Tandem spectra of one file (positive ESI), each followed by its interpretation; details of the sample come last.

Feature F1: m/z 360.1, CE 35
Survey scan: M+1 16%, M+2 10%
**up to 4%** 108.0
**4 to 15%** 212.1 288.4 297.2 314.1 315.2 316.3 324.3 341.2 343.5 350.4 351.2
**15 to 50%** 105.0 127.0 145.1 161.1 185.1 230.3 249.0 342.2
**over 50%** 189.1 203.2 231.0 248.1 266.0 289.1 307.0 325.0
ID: Ion formula probably C15H22NO9+. This spectrum alone may not be enough to confirm it. Retention 21.8 min.

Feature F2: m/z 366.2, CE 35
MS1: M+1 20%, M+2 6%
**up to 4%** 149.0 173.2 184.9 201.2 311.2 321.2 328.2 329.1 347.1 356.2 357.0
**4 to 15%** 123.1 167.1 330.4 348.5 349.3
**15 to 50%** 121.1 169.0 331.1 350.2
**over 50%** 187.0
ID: Ion formula probably C18H28N3O5+. This spectrum alone may not be enough to confirm it. Retention 21.9 min.

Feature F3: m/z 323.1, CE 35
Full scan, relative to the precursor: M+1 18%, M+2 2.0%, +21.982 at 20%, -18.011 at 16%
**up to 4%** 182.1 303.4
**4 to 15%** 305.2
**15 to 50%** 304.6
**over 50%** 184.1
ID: Ion formula probably C17H23O6+. This spectrum alone may not be enough to confirm it. Retention 21.9 min.

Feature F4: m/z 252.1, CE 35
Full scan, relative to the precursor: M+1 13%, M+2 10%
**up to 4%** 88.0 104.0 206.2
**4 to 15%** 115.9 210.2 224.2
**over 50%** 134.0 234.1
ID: Ion formula probably C12H14NO5+. This spectrum alone may not be enough to confirm it. Retention 21.9 min.

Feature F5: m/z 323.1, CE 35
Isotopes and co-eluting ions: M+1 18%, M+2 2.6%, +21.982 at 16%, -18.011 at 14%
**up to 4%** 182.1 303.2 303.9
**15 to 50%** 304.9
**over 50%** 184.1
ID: Ion formula probably C17H23O6+. This spectrum alone may not be enough to confirm it. Retention 22.0 min.

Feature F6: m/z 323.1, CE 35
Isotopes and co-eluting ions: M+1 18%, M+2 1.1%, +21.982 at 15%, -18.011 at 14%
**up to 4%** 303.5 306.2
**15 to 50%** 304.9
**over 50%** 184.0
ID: Ion formula probably C17H23O6+. This spectrum alone may not be enough to confirm it. Retention 22.0 min.

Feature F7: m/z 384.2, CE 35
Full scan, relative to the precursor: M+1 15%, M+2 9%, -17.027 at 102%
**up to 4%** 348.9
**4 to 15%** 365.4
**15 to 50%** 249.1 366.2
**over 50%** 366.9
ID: Ion formula probably C16H26N5O6+. This spectrum alone may not be enough to confirm it. Retention 22.5 min.

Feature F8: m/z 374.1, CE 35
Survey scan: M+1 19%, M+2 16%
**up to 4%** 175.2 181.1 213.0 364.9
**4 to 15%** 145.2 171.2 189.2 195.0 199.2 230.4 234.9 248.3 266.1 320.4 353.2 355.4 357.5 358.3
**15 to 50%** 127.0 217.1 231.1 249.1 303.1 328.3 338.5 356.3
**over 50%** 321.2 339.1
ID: Ion formula probably C16H24NO9+. This spectrum alone may not be enough to confirm it. Retention 22.5 min.

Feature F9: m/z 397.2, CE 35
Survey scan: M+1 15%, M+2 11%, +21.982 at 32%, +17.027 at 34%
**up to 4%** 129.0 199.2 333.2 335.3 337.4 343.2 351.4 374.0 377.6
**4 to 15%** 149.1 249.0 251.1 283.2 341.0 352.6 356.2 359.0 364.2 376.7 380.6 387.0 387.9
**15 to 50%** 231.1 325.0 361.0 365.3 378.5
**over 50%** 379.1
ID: Ion formula probably C22H30NaO5+. This spectrum alone may not be enough to confirm it. Retention 22.6 min.

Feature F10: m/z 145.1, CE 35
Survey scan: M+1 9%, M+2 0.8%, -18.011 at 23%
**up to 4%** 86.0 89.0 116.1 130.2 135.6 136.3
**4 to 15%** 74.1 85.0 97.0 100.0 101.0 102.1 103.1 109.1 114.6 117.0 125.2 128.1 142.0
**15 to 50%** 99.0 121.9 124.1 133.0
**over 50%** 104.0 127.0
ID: Ion formula probably C8H17O2+. This spectrum alone may not be enough to confirm it. Retention 22.7 min.

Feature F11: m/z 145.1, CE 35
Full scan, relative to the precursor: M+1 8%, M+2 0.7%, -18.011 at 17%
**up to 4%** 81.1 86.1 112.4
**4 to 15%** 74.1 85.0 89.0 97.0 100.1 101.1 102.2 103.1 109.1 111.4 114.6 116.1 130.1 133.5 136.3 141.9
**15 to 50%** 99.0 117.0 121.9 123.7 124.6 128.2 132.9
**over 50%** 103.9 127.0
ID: Ion formula probably C8H17O2+. This spectrum alone may not be enough to confirm it. Retention 22.8 min.

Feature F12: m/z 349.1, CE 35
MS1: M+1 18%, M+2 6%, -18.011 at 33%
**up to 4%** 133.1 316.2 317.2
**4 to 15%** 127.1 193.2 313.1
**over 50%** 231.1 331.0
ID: Ion formula probably C15H25O9+. This spectrum alone may not be enough to confirm it. Retention 22.9 min.

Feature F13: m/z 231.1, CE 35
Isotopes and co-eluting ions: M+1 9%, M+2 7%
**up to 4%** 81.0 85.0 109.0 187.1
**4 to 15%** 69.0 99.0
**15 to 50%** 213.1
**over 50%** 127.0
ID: Ion formula probably C9H11O7+. This spectrum alone may not be enough to confirm it. Retention 22.9 min.

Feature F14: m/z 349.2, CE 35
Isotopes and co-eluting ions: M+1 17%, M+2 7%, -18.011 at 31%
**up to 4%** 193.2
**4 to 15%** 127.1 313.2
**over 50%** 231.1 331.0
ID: Ion formula probably C15H25O9+. This spectrum alone may not be enough to confirm it. Retention 22.9 min.

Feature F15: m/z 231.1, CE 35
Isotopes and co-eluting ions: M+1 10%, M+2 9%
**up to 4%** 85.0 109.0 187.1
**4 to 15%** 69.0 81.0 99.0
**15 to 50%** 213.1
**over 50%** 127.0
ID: Ion formula probably C9H11O7+. This spectrum alone may not be enough to confirm it. Retention 22.9 min.

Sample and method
Listed for the study as a whole: Medicago truncatula, blank sample
Acquired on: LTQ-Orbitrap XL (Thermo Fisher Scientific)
Sample: treatment: 18O-labeled; cultivar: Jemalong A17; organism: Medicago truncatula
Dataset: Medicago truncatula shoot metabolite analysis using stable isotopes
